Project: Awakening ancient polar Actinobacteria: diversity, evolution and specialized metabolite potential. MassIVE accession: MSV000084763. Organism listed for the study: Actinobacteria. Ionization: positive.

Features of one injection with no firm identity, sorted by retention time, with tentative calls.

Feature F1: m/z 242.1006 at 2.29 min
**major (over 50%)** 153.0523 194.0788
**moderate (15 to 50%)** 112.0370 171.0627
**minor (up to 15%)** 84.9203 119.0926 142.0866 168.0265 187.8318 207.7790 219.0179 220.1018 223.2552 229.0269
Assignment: [M+Na]+ of C9H17NO5; best candidate, uncertain: pantothenic acid, CC(C)(CO)C(O)C(=O)NCCC(=O)O. (p = 0.68).
Chance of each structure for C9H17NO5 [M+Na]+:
- pantothenic acid, CC(C)(CO)C(O)C(=O)NCCC(=O)O 68%
- 2-[(2,4-dihydroxy-3,3-dimethylbutanoyl)amino]propanoic acid, CC(NC(=O)C(O)C(C)(C)CO)C(=O)O 4%
- not listed 28%
Fragment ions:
- 112.0370 C3H7NNaO2+ loss of C6H10O3
- 142.0866 C7H12NO2+ loss of C2H5NaO3
- 153.0523 C6H10NaO3+ loss of C3H7NO2
- 168.0265 C5H7NNaO4+ loss of C4H10O
- 171.0627 C6H12NaO4+ loss of C3H5NO
- 194.0788 C8H13NNaO3+ loss of CH4O2

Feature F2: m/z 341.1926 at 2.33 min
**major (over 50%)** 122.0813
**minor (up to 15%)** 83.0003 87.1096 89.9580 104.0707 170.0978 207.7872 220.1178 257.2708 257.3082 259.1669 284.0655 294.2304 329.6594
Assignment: Fragments with one fitting formula: 122.0813 C4H12NO3+, 104.0707 C4H10NO2+. Tentative formulas, best first: C13H29N2O8+ (score 0.15, explains 42%).

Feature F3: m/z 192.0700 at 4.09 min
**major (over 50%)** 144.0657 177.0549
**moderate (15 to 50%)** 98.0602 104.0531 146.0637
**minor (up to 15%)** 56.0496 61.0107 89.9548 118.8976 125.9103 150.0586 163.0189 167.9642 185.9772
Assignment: Likely formula C7H13NO3S ([M+H]+, ion C7H14NO3S+). Likely class: Carboxylic acids and derivatives. (p = 0.93).
Chance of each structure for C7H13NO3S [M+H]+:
- N-acetyl-dl-methionine, CSCCC(NC(C)=O)C(=O)O 30%
- 2-(butanoylamino)-3-sulfanylpropanoic acid, CCCC(=O)NC(CS)C(=O)O 16%
- not listed 54%
Fragment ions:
- 56.0496 C3H6N+ loss of C4H8O3S
- 98.0602 C5H8NO+ loss of C2H6O2S
- 104.0531 C4H10NS+ loss of C3H4O3
- 144.0657 C6H10NO3+ loss of CH4S
- 146.0637 C6H12NOS+ loss of CH2O2
- 150.0586 C5H12NO2S+ loss of C2H2O

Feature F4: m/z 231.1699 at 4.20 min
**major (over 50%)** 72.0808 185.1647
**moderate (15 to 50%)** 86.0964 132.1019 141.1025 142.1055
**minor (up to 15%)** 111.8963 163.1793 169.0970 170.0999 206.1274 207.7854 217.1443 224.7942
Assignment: Neutral losses: CH2O2 to 185.1647. Fragments with one fitting formula: 141.1025 C7H13N2O+, 132.1019 C6H14NO2+, 86.0964 C5H12N+, 72.0808 C4H10N+.

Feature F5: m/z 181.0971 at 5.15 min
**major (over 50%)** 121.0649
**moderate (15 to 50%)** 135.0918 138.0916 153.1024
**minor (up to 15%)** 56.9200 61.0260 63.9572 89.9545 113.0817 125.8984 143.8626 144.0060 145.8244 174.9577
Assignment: Neutral losses: CO to 153.1024, HNCO to 138.0916, CH2O2 to 135.0918. Fragments with one fitting formula: 153.1024 C8H13N2O+, 138.0916 C8H12NO+, 135.0918 C8H11N2+, 121.0649 C8H9O+. Tentative formulas, best first: C9H13N2O2+ (score 0.18, explains 44%).

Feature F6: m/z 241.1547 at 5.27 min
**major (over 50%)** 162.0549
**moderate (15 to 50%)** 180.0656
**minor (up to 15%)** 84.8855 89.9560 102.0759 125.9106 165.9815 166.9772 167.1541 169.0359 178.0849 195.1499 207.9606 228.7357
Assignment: Tentative composition C12H21N2O3+. This scan alone may not settle the call. Some main peaks are unassigned, so the spectrum may be mixed.

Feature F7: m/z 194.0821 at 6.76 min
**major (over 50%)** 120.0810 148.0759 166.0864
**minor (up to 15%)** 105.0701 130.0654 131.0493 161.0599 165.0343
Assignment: [M+H]+ of C10H11NO3, probably N-Formyl-phenylalanine, O=CNC(Cc1ccccc1)C(=O)O. (p = 0.76).
Chance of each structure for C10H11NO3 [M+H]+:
- N-Formyl-phenylalanine, O=CNC(Cc1ccccc1)C(=O)O 76%
- N-formyl-2-hydroxy-3-phenylpropanamide, O=CNC(=O)C(O)Cc1ccccc1 3%
- not listed 21%
Fragment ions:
- 120.0810 C8H10N+ phenylalanine immonium
- 148.0759 C9H10NO+ loss of CH2O2
- 166.0864 C9H12NO2+ loss of CO

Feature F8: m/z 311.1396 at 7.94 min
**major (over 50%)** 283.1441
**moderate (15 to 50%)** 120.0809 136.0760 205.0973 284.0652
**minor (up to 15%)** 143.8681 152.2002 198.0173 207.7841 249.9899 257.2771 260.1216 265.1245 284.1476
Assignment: Neutral losses: CO to 283.1441. Fragments with one fitting formula: 136.0760 C8H10NO+, 120.0809 C8H10N+. Tentative formulas, best first: C18H19N2O3+ (score 0.43, explains 40%).

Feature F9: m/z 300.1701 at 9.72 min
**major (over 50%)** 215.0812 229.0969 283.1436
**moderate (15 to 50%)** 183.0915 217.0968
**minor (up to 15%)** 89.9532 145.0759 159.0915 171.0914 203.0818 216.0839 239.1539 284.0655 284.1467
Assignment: Likely formula C17H21N3O2 ([M+H]+, ion C17H22N3O2+). (p = 0.88).
Fragment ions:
- 145.0759 C9H9N2+ loss of C8H13NO2
- 171.0914 C11H11N2+ loss of C6H11NO2
- 183.0915 C12H11N2+ loss of C5H11NO2
- 215.0812 C12H11N2O2+ loss of C5H11N
- 217.0968 C12H13N2O2+ loss of C5H9N
- 229.0969 C13H13N2O2+ loss of C4H9N
- 239.1539 C16H19N2+ loss of CH3NO2
- 283.1436 C17H19N2O2+ loss of NH3

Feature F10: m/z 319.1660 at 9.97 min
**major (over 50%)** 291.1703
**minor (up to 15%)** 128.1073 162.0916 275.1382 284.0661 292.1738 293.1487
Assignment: Neutral losses: CO to 291.1703. Fragments with one fitting formula: 128.1073 C7H14NO+. Tentative formulas, best first: C17H23N2O4+ (score 0.09, explains 37%).

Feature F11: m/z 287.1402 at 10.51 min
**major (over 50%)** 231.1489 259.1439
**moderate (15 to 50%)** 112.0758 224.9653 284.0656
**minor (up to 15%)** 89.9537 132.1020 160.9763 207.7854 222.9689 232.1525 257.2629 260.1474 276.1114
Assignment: Tentative composition C16H19N2O3+. (p = 0.75).
Fragment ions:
- 112.0758 C6H10NO+ loss of C10H9NO2
- 132.1020 C6H14NO2+ loss of C10H5NO
- 231.1489 C14H19N2O+ loss of C2O2
- 259.1439 C15H19N2O2+ loss of CO

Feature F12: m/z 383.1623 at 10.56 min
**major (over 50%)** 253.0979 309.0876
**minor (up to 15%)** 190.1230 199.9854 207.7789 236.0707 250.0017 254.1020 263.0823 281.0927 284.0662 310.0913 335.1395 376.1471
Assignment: Tentative formulas, best first: C21H23N2O5+ (score 0.29, explains 61%).

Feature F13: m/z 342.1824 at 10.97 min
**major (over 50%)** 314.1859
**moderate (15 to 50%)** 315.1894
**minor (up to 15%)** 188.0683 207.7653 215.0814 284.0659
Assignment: Neutral losses: CO to 314.1859. Tentative formulas, best first: C19H24N3O3+ (score 0.11, explains 34%).

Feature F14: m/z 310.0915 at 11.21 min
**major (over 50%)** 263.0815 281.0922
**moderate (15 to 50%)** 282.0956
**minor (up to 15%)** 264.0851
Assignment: Tentative composition C17H13N2O4+. The selected precursor is its M+1 isotope peak. (p = 0.71)

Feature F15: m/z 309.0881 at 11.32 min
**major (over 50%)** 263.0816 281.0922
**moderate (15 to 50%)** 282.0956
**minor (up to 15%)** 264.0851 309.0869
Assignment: [M+H]+ of C17H12N2O4, probably Flazin, O=C(O)c1cc2c([nH]c3ccccc32)c(-c2ccc(CO)o2)n1. (p = 0.76).
Chance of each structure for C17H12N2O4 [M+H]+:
- Flazin, O=C(O)c1cc2c([nH]c3ccccc32)c(-c2ccc(CO)o2)n1 76%
- not listed 24%
Fragment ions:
- 263.0816 C16H11N2O2+ loss of CH2O2
- 281.0922 C16H13N2O3+ loss of CO
- 309.0869 C17H13N2O4+ (precursor)
